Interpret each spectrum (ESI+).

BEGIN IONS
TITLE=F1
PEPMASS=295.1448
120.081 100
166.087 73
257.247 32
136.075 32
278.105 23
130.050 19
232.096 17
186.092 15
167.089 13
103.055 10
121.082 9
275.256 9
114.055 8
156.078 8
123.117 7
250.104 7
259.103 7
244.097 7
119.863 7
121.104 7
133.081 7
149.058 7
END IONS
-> Best ion formula, uncertain: C18H19N2O2+. Confidence 0.69. RT = 2.0 min.
Annotated peaks: 186.092: C12H12NO+ | 166.087: C9H12NO2+ | 156.078: C11H10N+ | 149.058: C9H9O2+ | 136.075: C8H10NO+ | 120.081: C8H10N+ | 114.055: C5H8NO2+ | 103.055: C8H7+
Candidates for C18H20N2O3 [M+H-H2O]+, with the chance of each: 0.22 Phe-Phe, NC(Cc1ccccc1)C(=O)NC(Cc1ccccc1)C(=O)O | 0.78 something else

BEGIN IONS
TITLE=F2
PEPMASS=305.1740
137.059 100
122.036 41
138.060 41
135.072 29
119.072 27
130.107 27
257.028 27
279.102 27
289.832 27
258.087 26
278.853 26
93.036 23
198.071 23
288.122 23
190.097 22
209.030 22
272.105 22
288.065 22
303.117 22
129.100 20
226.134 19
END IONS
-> Best ion formula, uncertain: C18H25O4+. RT = 2.1 min

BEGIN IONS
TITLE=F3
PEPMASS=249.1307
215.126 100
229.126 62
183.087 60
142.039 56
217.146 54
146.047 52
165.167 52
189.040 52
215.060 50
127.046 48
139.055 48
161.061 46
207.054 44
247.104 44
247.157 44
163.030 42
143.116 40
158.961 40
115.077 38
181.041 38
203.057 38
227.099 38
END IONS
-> Best ion formula, uncertain: C11H21O6+. A better scan would help confirm this. RT = 2.7 min

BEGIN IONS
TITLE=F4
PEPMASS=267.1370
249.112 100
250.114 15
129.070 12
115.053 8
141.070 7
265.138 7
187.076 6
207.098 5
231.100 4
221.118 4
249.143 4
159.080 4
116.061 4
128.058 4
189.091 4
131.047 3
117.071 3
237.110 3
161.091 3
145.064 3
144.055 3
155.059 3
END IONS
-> Likely metal adduct ion. Confidence 0.64. RT = 2.7 min

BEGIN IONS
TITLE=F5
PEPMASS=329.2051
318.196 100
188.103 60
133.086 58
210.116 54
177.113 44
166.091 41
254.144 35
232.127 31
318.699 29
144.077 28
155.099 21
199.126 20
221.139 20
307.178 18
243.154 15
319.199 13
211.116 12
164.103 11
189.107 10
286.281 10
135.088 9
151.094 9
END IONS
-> Best ion formula, uncertain: C16H29N2O5+. A better scan would help confirm this. RT = 3.0 min

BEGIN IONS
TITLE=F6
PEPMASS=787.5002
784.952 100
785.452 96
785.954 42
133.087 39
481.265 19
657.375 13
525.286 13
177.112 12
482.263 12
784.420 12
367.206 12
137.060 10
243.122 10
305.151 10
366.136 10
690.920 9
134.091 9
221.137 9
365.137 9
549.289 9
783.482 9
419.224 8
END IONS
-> Best ion formula, uncertain: C36H76NaO16+. This ion alone may not settle the call. RT = 3.6 min

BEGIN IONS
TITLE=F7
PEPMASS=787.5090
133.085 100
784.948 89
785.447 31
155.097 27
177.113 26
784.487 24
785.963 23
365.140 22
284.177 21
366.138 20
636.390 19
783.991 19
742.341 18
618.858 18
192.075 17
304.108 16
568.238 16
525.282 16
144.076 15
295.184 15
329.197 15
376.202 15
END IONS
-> Best ion formula, uncertain: C36H76NaO16+. This ion alone may not settle the call. RT = 3.6 min

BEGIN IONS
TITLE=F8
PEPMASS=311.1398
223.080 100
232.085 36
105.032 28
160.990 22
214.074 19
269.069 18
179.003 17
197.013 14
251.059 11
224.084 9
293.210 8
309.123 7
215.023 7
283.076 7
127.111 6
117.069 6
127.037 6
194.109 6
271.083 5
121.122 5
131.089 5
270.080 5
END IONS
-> Best ion formula, uncertain: C18H19N2O3+. RT = 3.9 min

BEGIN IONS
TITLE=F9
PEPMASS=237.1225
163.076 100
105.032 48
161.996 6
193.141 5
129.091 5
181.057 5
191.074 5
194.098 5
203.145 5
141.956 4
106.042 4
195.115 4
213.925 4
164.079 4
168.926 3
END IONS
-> C12H17N2O3+; most likely C12H16N2O3 as [M+H]+. No structure assigned. Confidence 0.72. RT = 4.0 min.
Annotated peaks: 163.076: C10H11O2+ loss of C2H6N2O | 129.091: C7H13O2+ | 105.032: C7H5O+

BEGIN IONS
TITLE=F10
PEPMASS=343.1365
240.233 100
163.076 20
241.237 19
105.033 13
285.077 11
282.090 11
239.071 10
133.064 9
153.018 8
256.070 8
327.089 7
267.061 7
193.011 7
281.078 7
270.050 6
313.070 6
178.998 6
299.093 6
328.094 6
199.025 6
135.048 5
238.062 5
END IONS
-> Likely metal adduct ion. Confidence 0.54. RT = 4.7 min

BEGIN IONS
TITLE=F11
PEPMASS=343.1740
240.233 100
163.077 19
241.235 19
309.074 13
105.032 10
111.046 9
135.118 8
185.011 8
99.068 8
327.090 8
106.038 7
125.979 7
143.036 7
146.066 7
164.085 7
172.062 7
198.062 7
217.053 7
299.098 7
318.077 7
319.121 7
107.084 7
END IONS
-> Best ion formula, uncertain: C17H27O7+. This spectrum alone may not be enough to confirm it. Some main peaks are unassigned, so the spectrum may be mixed. RT = 4.7 min

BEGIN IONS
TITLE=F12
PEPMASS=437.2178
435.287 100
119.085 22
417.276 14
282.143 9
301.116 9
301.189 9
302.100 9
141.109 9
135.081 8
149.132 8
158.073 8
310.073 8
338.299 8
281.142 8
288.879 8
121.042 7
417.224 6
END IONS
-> Best ion formula, uncertain: C27H30N2NaO2+. This ion alone may not settle the call. RT = 5.2 min

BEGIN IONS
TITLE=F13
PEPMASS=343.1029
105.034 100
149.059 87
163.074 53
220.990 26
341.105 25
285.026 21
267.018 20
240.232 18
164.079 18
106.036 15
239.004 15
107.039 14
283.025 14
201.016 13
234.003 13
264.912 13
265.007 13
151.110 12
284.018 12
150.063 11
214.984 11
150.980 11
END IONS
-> Likely calcium adduct ion: CaC18H23O2S+. Confidence 0.55. RT = 5.4 min

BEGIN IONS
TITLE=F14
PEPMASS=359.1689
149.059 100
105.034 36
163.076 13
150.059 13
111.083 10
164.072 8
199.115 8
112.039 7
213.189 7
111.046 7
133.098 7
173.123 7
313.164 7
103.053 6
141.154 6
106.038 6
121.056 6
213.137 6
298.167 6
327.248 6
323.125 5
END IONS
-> Best ion formula, uncertain: C17H27O8+. This ion alone may not settle the call. Confidence 0.71. RT = 5.4 min.
Annotated peaks: 313.164: C16H25O6+ loss of CH2O2 | 163.076: C10H11O2+ | 149.059: C9H9O2+ | 105.034: C7H5O+ | 103.053: C8H7+

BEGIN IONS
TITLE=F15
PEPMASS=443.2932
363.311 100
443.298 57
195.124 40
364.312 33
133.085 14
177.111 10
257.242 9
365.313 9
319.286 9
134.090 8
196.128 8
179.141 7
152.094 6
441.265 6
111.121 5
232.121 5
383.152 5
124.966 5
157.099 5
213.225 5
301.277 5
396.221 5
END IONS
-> Best ion formula, uncertain: C22H44NaO7+. This ion alone may not settle the call. Confidence 0.73. RT = 6.4 min.
Annotated peaks: 443.298: C22H44NaO7+ (precursor) | 363.311: C20H43O5+ loss of C2HNaO2 | 319.286: C18H39O4+ | 195.124: C8H19O5+ | 177.111: C8H17O4+ | 133.085: C6H13O3+

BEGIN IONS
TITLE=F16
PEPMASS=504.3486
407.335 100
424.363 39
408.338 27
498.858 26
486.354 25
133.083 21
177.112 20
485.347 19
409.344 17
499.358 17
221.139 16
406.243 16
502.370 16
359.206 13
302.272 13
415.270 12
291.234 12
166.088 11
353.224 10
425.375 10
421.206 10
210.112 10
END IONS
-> Best ion formula, uncertain: C24H51NNaO8+. This ion alone may not settle the call. RT = 6.5 min

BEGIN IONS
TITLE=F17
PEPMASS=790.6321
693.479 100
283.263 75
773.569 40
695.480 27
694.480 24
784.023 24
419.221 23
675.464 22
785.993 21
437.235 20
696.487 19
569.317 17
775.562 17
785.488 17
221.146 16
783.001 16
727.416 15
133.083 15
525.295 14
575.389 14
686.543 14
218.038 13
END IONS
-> Best ion formula, uncertain: C44H89NO8P+. RT = 6.7 min

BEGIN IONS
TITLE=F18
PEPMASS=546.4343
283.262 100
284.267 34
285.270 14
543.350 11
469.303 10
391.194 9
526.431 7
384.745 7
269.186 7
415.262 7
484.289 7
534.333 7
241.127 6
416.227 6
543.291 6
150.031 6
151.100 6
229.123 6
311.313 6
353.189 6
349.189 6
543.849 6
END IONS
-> Best ion formula, uncertain: C30H60NO7+. Confidence 0.72. RT = 7.3 min.
Annotated peaks: 283.262: C18H35O2+ | 269.186: C19H25O+ | 241.127: C9H21O7+ | 229.123: C15H17O2+

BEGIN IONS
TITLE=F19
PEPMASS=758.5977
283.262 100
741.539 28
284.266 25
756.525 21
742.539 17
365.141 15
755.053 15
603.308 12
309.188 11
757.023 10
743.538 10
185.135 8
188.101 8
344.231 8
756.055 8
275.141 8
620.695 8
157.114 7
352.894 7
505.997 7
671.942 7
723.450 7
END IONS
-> Best ion formula, uncertain: C43H85NO7P+. A better scan would help confirm this. RT = 7.6 min

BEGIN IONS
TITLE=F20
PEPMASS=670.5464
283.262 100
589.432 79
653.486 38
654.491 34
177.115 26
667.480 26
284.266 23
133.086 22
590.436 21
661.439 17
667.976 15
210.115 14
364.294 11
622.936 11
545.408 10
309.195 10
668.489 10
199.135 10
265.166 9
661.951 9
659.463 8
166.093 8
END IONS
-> Best ion formula, uncertain: C35H76NO10+. This spectrum alone may not be enough to confirm it. Some main peaks are unassigned, so the spectrum may be mixed. RT = 7.6 min

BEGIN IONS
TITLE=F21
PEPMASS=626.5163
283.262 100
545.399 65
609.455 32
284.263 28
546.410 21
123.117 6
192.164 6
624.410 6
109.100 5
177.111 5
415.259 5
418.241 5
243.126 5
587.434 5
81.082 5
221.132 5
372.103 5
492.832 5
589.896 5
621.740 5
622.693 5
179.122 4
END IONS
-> Best ion formula, uncertain: C33H72NO9+. RT = 7.6 min

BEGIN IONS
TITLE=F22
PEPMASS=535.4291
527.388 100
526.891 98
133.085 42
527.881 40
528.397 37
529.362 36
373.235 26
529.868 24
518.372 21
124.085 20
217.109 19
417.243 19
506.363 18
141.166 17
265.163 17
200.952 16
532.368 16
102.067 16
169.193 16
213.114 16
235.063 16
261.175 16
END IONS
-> Best ion formula, uncertain: C28H59N2O7+. This ion alone may not settle the call. RT = 7.7 min

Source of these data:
Sample origin: Homo sapiens
MS platform: maXis
Material: skin swab
Title: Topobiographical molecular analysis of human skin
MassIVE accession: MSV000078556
